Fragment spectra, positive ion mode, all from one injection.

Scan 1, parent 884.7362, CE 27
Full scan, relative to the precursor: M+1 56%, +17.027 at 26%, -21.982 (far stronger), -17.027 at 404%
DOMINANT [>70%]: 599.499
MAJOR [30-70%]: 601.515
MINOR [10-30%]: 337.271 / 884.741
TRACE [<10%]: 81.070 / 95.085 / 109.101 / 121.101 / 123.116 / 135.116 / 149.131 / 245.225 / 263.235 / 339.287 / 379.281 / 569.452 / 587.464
Ion formula probably C55H98NO7+. Confidence 0.58. Retention 13.8 min.
Peak formulas, by exact mass: 81.070 C6H9+ | 95.085 C7H11+ | 109.101 C8H13+ | 121.101 C9H13+ | 123.116 C9H15+ | 135.116 C10H15+ | 263.235 C18H31O+ | 337.271 C21H37O3+ | 339.287 C21H39O3+ | 569.452 C37H61O4+ | 587.464 C37H63O5+ | 599.499 C39H67O4+ | 601.515 C39H69O4+

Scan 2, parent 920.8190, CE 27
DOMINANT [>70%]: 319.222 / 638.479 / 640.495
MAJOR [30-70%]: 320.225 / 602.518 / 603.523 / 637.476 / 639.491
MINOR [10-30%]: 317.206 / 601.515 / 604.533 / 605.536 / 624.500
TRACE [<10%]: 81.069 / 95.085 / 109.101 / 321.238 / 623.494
Ion formula probably C57H108NO7+. What was isolated is the M+2 isotope of that ion. The spectrum may be mixed. Retention 13.8 min.

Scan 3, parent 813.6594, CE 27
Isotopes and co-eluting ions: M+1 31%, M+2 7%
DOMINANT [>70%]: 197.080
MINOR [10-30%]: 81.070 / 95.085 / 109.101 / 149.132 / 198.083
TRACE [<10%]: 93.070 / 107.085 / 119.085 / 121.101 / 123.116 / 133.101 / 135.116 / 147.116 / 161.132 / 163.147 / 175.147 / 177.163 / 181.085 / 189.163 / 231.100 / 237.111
Small ions: 163.147 C12H19+, 149.132 C11H17+, 135.116 C10H15+, 123.116 C9H15+, 121.101 C9H13+, 109.101 C8H13+, 107.085 C8H11+, 95.085 C7H11+, 81.070 C6H9+. No formula scored well. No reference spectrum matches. Retention 13.8 min.

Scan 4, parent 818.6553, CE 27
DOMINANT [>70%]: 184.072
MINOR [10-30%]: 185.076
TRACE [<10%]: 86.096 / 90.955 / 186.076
Lipid PC 38:1 (C46H90NO8P, [M+H]+); chains and positions are not fixed. What was isolated is the M+2 isotope of that ion. Confidence 0.92. The spectrum may be mixed. Retention 13.8 min.

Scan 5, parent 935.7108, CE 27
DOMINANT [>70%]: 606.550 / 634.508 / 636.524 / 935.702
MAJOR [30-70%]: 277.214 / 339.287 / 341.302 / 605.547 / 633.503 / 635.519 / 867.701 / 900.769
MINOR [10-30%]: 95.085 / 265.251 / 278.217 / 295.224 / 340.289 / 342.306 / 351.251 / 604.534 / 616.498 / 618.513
Ion formula C57H100KO7+; adduct and structure open. This ion alone may not settle the call. Confidence 0.96. The spectrum may be mixed. Retention 13.8 min.
Peak formulas, by exact mass: 95.085 C7H11+ | 265.251 C18H33O+ | 277.214 C18H29O2+ | 295.224 C18H31O3+ | 339.287 C21H39O3+ | 341.302 C21H41O3+ | 351.251 C21H35O4+ | 605.547 C39H73O4+ | 633.503 C39H69O6+ | 635.519 C39H71O6+ | 867.701 C55H95O7+ (loss of C2H5K) | 935.702 C57H100KO7+ (precursor)

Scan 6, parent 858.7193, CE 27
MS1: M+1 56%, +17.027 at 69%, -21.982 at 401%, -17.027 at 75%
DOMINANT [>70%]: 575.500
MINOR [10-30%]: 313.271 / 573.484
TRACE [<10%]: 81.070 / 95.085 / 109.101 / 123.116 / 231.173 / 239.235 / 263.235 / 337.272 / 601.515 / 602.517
Ion formula probably C53H96NO7+. Retention 13.8 min.
Peak formulas, by exact mass: 81.070 C6H9+ | 95.085 C7H11+ | 263.235 C18H31O+ | 313.271 C19H37O3+ | 337.272 C21H37O3+ | 573.484 C37H65O4+ | 575.500 C37H67O4+ | 601.515 C39H69O4+

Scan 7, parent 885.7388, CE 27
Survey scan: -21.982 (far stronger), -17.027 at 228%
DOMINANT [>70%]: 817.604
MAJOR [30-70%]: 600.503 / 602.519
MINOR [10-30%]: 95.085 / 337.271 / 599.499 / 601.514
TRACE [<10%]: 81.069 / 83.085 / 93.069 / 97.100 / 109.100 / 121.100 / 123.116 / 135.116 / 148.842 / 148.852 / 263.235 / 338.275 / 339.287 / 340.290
Small ions: 123.116 C9H15+, 109.100 C8H13+, 95.085 C7H11+, 81.069 C6H9+. No formula scored well. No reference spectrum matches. Retention 13.8 min.

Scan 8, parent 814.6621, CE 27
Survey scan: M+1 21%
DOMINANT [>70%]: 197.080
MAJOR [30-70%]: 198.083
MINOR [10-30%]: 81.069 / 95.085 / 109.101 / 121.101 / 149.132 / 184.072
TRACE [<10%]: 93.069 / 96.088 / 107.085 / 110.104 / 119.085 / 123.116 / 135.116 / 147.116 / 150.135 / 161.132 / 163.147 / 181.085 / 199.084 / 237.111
Small ions: 163.147 C12H19+, 149.132 C11H17+, 147.116 C11H15+, 135.116 C10H15+, 123.116 C9H15+, 121.101 C9H13+, 109.101 C8H13+, 107.085 C8H11+, 95.085 C7H11+, 93.069 C7H9+, 81.069 C6H9+. No formula scored well. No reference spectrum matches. Retention 13.8 min.

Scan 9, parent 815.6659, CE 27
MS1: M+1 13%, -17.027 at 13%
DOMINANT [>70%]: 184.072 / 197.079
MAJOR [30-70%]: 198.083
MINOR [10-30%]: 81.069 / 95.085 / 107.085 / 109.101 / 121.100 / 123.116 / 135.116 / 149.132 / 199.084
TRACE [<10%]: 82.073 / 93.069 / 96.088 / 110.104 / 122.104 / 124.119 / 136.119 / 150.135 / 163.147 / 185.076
Tentatively the lipid PC O-38:3 (C46H88NO7P, [M+NH4]+). This ion alone may not settle the call. Confidence 0.53. Retention 13.8 min.
Peak formulas, by exact mass: 81.069 C6H9+ | 93.069 C7H9+ | 95.085 C7H11+ | 107.085 C8H11+ | 109.101 C8H13+ | 121.100 C9H13+ | 123.116 C9H15+ | 135.116 C10H15+ | 149.132 C11H17+ | 163.147 C12H19+ | 184.072 C5H15NO4P+ | 197.079 C10H13O4+

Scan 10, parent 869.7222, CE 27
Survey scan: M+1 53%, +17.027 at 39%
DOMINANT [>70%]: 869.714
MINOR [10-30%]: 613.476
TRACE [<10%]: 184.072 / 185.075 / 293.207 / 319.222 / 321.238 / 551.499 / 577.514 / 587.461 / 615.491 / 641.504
Ion formula probably C55H97O7+. This ion alone may not settle the call. Retention 13.8 min.

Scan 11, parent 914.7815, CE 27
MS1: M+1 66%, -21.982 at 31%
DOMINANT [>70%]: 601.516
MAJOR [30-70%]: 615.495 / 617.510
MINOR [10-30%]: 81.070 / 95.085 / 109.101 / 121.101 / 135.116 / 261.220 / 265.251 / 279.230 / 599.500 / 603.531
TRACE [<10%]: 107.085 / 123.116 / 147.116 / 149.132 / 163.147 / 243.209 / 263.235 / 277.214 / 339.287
Ion formula probably C57H104NO7+. Retention 13.9 min.
Peak formulas, by exact mass: 81.070 C6H9+ | 95.085 C7H11+ | 107.085 C8H11+ | 109.101 C8H13+ | 121.101 C9H13+ | 123.116 C9H15+ | 135.116 C10H15+ | 147.116 C11H15+ | 149.132 C11H17+ | 163.147 C12H19+ | 243.209 C18H27+ | 261.220 C18H29O+ | 263.235 C18H31O+ | 265.251 C18H33O+ | 277.214 C18H29O2+ | 279.230 C18H31O2+ | 339.287 C21H39O3+ | 599.500 C39H67O4+ | 601.516 C39H69O4+ | 603.531 C39H71O4+ | 615.495 C39H67O5+ | 617.510 C39H69O5+

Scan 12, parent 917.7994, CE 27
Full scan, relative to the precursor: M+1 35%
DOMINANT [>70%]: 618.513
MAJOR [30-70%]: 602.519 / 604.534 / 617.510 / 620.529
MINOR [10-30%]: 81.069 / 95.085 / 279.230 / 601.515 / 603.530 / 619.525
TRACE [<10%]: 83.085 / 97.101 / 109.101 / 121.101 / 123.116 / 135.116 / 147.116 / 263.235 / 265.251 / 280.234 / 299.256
Ion formula C57H106NO7+; adduct and structure open. What was isolated is the M+1 isotope of that ion. Retention 13.9 min.

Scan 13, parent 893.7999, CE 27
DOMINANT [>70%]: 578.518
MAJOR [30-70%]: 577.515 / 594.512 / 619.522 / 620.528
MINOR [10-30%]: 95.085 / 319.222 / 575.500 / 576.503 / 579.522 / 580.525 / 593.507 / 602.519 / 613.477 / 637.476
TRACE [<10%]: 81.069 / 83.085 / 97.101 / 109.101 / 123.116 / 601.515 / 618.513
Ion formula probably C55H106NO7+. What was isolated is the M+1 isotope of that ion. The spectrum may be mixed. Retention 13.9 min.

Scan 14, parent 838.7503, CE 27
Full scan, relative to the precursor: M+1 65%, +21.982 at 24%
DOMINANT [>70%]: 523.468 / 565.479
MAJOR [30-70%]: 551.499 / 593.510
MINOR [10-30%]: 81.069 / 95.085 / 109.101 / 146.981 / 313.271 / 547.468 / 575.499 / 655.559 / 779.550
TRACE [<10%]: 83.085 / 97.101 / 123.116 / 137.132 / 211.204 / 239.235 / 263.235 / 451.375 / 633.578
Ion formula probably C51H100NO7+. Retention 13.9 min.
Peak formulas, by exact mass: 81.069 C6H9+ | 83.085 C6H11+ | 95.085 C7H11+ | 97.101 C7H13+ | 109.101 C8H13+ | 123.116 C9H15+ | 137.132 C10H17+ | 211.204 C14H27O+ | 239.235 C16H31O+ | 263.235 C18H31O+ | 313.271 C19H37O3+ | 451.375 C28H51O4+ | 523.468 C33H63O4+ | 551.499 C35H67O4+ | 565.479 C35H65O5+ | 593.510 C37H69O5+ | 633.578 C41H77O4+

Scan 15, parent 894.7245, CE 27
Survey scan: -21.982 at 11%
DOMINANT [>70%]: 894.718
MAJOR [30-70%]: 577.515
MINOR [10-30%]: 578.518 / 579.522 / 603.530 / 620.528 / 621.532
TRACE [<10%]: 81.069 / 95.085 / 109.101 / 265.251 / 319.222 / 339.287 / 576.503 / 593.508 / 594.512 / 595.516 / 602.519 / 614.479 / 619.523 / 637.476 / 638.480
Ion formula probably C55H98NaO7+. What was isolated is the M+1 isotope of that ion. Retention 13.9 min.

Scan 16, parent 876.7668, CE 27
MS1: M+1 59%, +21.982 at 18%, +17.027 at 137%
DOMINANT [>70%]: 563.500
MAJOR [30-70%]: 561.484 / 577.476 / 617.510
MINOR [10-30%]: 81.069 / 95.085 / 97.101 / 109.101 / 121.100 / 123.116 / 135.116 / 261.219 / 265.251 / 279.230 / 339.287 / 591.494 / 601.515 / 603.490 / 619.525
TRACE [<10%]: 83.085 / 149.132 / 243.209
Ion formula probably C54H102NO7+. Retention 13.9 min.
Peak formulas, by exact mass: 81.069 C6H9+ | 83.085 C6H11+ | 95.085 C7H11+ | 97.101 C7H13+ | 109.101 C8H13+ | 121.100 C9H13+ | 123.116 C9H15+ | 135.116 C10H15+ | 149.132 C11H17+ | 243.209 C18H27+ | 261.219 C18H29O+ | 265.251 C18H33O+ | 279.230 C18H31O2+ | 339.287 C21H39O3+ | 561.484 C36H65O4+ | 563.500 C36H67O4+ | 591.494 C37H67O5+ | 601.515 C39H69O4+ | 617.510 C39H69O5+ | 619.525 C39H71O5+

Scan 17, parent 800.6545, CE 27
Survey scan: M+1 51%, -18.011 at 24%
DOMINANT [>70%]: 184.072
Likely formula C46H90NO7P ([M+H]+, ion C46H91NO7P+). Class: Glycerophospholipids. Confidence 0.82. Retention 13.9 min.
Peak formulas, by exact mass: 184.072 C5H15NO4P+

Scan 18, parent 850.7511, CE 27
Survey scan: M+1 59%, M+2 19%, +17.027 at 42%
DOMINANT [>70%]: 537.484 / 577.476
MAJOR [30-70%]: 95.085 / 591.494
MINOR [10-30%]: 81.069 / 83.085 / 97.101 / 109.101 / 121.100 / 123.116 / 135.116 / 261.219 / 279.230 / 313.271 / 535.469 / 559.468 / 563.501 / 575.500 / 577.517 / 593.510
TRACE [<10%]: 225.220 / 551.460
Ion formula probably C52H100NO7+. Retention 13.9 min.
Peak formulas, by exact mass: 81.069 C6H9+ | 83.085 C6H11+ | 95.085 C7H11+ | 97.101 C7H13+ | 109.101 C8H13+ | 121.100 C9H13+ | 123.116 C9H15+ | 135.116 C10H15+ | 225.220 C15H29O+ | 261.219 C18H29O+ | 279.230 C18H31O2+ | 313.271 C19H37O3+ | 535.469 C34H63O4+ | 537.484 C34H65O4+ | 563.501 C36H67O4+ | 575.500 C37H67O4+ | 577.517 C37H69O4+ | 591.494 C37H67O5+ | 593.510 C37H69O5+

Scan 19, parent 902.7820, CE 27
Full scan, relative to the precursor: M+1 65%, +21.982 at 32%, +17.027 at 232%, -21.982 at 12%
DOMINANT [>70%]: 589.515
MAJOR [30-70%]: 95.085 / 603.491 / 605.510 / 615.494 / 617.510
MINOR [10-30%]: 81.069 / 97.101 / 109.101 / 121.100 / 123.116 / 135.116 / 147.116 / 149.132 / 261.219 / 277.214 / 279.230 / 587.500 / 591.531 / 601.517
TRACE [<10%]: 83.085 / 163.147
Ion formula probably C56H104NO7+. Retention 13.9 min.
Peak formulas, by exact mass: 81.069 C6H9+ | 83.085 C6H11+ | 95.085 C7H11+ | 97.101 C7H13+ | 109.101 C8H13+ | 121.100 C9H13+ | 123.116 C9H15+ | 135.116 C10H15+ | 147.116 C11H15+ | 149.132 C11H17+ | 163.147 C12H19+ | 261.219 C18H29O+ | 277.214 C18H29O2+ | 279.230 C18H31O2+ | 587.500 C38H67O4+ | 589.515 C38H69O4+ | 591.531 C38H71O4+ | 601.517 C39H69O4+ | 605.510 C38H69O5+ | 615.494 C39H67O5+ | 617.510 C39H69O5+

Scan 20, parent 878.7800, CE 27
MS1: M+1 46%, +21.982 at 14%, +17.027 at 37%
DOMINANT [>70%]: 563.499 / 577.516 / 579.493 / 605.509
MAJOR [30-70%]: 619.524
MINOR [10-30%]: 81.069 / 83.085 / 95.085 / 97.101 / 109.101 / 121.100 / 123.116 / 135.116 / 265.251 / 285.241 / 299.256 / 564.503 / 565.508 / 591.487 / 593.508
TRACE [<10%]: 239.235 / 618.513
Ion formula probably C54H104NO7+. Retention 13.9 min.
Peak formulas, by exact mass: 81.069 C6H9+ | 83.085 C6H11+ | 95.085 C7H11+ | 97.101 C7H13+ | 109.101 C8H13+ | 121.100 C9H13+ | 123.116 C9H15+ | 135.116 C10H15+ | 239.235 C16H31O+ | 265.251 C18H33O+ | 285.241 C17H33O3+ | 299.256 C18H35O3+ | 563.499 C36H67O4+ | 577.516 C37H69O4+ | 579.493 C36H67O5+ | 593.508 C37H69O5+ | 605.509 C38H69O5+ | 619.524 C39H71O5+

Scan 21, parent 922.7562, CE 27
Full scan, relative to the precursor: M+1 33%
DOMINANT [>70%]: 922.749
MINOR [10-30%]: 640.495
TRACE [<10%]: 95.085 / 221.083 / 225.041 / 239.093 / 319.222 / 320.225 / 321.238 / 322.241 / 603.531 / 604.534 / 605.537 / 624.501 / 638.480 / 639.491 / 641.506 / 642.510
Ion formula C57H102NaO7+; adduct and structure open. What was isolated is the M+1 isotope of that ion. Retention 13.9 min.

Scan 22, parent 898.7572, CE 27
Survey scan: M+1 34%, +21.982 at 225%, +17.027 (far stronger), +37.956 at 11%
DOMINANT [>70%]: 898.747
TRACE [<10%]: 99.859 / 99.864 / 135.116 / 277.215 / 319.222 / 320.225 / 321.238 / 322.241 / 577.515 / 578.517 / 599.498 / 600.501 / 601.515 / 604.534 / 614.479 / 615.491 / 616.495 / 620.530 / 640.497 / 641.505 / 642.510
Ion formula probably C55H102NaO7+. What was isolated is the M+1 isotope of that ion. Retention 13.9 min.

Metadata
Source: Helicoverpa armigera
MS platform: Thermo Fusion Tribrid Orbitrap
Material: whole larvae
Treatment: artificial diet (control)
Method: positive mode
Medium: artificial diet
Time: late response (48 h)
Sample: sample source: Late
Project: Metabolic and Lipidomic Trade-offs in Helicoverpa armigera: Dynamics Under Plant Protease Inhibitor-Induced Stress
